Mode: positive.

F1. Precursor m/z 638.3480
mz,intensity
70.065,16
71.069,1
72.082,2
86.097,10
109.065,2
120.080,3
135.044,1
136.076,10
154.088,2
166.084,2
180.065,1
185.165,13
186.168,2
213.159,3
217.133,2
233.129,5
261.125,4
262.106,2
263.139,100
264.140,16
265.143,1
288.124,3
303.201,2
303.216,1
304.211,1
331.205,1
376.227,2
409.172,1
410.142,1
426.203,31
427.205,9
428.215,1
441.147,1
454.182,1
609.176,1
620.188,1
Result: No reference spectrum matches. Formula: undetermined. By mass alone: 86.097 C5H12N+, 70.065 C4H8N+. tR 3.2 min.

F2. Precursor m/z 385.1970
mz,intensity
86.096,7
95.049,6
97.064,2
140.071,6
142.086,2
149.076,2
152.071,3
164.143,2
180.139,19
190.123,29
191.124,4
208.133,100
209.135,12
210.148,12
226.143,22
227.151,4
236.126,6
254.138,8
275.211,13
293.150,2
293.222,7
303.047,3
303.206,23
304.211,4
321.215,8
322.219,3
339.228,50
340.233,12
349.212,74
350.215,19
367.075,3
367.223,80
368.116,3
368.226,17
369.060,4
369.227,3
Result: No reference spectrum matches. Formula: undetermined. By mass alone: 140.071 C7H10NO2+, 86.096 C5H12N+. tR 3.3 min.

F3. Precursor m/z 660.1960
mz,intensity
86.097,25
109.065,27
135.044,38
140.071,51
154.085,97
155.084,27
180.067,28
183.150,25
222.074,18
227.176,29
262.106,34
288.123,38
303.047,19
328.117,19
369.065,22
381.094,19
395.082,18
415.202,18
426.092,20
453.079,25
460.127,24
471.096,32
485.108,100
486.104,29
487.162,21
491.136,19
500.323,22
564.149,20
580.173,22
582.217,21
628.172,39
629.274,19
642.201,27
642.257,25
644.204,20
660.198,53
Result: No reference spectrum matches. Formula: undetermined. Precursor loses CH4O to 628.172. By mass alone: 140.071 C7H10NO2+, 86.097 C5H12N+. tR 3.5 min.

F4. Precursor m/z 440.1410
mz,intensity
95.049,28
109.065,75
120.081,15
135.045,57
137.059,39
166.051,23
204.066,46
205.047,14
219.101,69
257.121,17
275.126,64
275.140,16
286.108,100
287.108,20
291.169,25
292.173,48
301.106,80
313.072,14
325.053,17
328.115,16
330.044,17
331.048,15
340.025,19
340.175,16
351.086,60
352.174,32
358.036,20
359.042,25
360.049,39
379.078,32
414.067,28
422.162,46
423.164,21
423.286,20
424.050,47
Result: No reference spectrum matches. Formula: undetermined. By mass alone: 120.081 C8H10N+, 109.065 C7H9O+. tR 3.6 min.

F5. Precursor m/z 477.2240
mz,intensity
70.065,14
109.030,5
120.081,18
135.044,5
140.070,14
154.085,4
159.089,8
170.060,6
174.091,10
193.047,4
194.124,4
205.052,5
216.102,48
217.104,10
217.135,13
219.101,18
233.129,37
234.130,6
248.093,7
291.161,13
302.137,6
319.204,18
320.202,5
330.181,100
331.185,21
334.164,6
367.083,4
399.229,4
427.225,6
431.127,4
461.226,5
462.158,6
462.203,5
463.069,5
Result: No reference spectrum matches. Formula: undetermined. By mass alone: 120.081 C8H10N+, 70.065 C4H8N+. tR 3.6 min.

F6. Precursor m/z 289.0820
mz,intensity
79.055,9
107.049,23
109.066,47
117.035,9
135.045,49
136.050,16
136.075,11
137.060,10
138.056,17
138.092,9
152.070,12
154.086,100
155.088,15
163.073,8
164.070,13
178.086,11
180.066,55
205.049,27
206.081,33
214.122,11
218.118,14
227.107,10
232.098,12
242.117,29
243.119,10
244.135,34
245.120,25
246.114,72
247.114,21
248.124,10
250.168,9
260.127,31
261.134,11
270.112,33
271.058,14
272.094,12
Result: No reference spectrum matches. Formula: undetermined. By mass alone: 138.092 C8H12NO+, 107.049 C7H7O+. tR 3.3 min.

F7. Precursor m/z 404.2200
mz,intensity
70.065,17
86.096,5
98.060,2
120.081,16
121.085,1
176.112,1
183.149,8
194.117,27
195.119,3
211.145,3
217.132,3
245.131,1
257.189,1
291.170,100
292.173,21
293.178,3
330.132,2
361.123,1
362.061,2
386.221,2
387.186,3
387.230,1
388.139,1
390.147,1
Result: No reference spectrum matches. Formula: undetermined. By mass alone: 120.081 C8H10N+, 70.065 C4H8N+. tR 3.4 min.

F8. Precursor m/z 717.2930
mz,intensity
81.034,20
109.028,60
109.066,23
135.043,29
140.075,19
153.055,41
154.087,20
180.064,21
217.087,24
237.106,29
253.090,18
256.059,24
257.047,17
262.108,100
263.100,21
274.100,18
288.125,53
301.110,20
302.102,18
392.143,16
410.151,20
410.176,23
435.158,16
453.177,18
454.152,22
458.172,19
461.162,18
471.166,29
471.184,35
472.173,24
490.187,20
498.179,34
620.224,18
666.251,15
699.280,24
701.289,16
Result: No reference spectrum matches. Formula: undetermined. Precursor loses H2O to 699.280. By mass alone: 154.087 C8H12NO2+, 153.055 C8H9O3+, 81.034 C5H5O+. tR 3.1 min.

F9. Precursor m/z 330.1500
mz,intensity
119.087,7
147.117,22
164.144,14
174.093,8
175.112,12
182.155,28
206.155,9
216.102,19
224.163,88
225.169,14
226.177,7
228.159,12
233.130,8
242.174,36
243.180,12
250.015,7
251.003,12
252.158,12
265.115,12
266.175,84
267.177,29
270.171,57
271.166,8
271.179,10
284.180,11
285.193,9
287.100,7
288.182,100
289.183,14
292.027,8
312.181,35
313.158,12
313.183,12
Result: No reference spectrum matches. Formula: undetermined. By mass alone: 164.144 C11H18N+, 147.117 C11H15+. tR 3.5 min.

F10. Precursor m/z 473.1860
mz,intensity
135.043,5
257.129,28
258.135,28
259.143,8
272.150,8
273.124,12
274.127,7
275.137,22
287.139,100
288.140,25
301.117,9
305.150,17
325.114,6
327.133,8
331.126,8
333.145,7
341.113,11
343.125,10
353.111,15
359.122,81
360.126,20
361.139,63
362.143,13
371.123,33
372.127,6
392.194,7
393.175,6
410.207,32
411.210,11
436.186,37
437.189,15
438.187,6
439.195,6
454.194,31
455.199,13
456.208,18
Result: Best ion formula, uncertain: C23H29N4O5S+. tR 3.5 min.

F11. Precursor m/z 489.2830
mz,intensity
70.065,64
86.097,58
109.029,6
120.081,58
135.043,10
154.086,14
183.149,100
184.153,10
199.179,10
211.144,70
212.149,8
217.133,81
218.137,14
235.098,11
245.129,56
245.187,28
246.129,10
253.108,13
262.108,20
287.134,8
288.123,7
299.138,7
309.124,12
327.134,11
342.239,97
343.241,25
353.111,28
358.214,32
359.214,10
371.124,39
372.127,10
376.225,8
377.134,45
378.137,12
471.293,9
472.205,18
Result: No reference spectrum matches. Formula: undetermined. By mass alone: 120.081 C8H10N+, 109.029 C6H5O2+, 86.097 C5H12N+, 70.065 C4H8N+. tR 3.3 min.

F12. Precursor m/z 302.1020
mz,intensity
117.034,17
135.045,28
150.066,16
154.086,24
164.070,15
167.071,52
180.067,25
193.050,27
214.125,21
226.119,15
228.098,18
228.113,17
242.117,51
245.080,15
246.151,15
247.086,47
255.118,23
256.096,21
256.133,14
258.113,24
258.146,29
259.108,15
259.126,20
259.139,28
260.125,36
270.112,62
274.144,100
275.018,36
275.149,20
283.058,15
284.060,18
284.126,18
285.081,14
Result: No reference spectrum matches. Formula: undetermined. Precursor loses CO2 to 258.113, CH2O2 to 256.096. tR 3.2 min.

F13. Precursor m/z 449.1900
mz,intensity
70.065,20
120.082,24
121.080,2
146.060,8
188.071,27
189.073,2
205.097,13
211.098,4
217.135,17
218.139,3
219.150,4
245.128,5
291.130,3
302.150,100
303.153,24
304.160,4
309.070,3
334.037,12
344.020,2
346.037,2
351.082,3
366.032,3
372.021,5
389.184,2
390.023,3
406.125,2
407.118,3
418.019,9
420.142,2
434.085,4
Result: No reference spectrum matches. Formula: undetermined. By mass alone: 120.082 C8H10N+, 70.065 C4H8N+. tR 3.1 min.

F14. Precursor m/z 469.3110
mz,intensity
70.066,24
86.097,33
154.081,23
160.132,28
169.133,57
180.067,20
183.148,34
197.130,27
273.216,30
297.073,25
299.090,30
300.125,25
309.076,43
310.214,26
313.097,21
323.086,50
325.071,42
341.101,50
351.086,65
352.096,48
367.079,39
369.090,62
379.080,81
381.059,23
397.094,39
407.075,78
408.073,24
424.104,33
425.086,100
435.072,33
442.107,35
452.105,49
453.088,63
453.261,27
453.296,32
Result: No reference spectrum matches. Formula: undetermined. By mass alone: 86.097 C5H12N+, 70.066 C4H8N+. tR 3.6 min.

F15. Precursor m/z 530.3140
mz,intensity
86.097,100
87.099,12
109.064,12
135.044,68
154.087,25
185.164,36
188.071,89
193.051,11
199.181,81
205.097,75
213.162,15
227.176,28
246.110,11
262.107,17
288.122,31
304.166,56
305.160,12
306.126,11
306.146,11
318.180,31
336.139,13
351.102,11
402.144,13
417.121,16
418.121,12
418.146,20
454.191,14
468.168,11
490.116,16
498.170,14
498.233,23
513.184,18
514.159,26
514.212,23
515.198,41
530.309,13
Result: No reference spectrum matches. Formula: undetermined. By mass alone: 154.087 C8H12NO2+, 86.097 C5H12N+. tR 3.2 min.

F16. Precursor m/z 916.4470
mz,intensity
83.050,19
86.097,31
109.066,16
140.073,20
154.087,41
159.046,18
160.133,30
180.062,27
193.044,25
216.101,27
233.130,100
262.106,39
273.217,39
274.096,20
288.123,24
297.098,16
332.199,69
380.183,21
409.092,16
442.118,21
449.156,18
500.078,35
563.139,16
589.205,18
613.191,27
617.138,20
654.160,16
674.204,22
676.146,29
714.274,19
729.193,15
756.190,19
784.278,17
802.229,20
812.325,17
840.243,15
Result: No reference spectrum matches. Formula: undetermined. By mass alone: 154.087 C8H12NO2+, 83.050 C5H7O+. tR 3.3 min.

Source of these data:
Source: Lecanicillium psalliotae
MS platform: Xevo TQ MS
Sample: medium: brown rice; strain: H35
Project: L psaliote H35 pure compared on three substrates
Keywords: Hyperparasite fungi
Repository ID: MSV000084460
